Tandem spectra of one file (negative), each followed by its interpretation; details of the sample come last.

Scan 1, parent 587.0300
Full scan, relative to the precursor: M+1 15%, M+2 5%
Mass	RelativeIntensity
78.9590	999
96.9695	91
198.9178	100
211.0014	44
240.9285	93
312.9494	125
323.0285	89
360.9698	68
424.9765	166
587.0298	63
Likely Uridine diphosphate glucose, O=c1nc(O)ccn1C1OC(COP(=O)(O)OP(=O)(O)OC2OC(CO)C(O)C(O)C2O)C(O)C1O or a close isomer (C15H24N2O17P2, [M+Na-2H]-). This ion alone may not settle the call. Retention time: 474 s. Energy setting: 77.
Peaks: m/z 78.9590 O3P- | m/z 96.9695 H2O4P- | m/z 240.9285 C2H4NaO8P2- | m/z 312.9494 C5H8NaO10P2- | m/z 587.0298 C15H22N2NaO17P2- (precursor)

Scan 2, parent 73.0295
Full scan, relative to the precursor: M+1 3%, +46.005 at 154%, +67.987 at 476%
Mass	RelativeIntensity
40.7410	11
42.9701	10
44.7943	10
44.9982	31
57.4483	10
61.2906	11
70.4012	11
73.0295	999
The ion is C3H5O2-. Retention time: 474 s. Energy setting: 77.

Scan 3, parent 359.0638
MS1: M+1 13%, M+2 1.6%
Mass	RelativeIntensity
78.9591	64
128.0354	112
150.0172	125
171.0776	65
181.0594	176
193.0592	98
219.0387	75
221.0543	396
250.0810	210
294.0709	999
Small ions: 171.0776 C7H11N2O3-, 128.0354 C5H6NO3-. Retention time: 476 s. Energy setting: 77.

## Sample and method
Organism: Mus musculus
Mass spectrometer: Thermo orbitrap exploris 240
Study design: Differentiated mouse brown adipocytes, control (empty vector) and MBC knockout, were traced with 13C-labelled branched-chain amino acids (Leu, Ile, Val) to follow carbon flux. Cells were collected at 2, 6 and 24 h after switching to the tracer medium, with unlabeled control cells.
Run details: treatment: 13C-labelled BCAA (Leu, Ile, Val) tracer; genotype: MBC knockout; time: 6 h; material: differentiated brown adipocytes; chromatography: HILIC; ACQUITY UPLC BEH Amide (100 × 2.1mm, 1.7um)
Data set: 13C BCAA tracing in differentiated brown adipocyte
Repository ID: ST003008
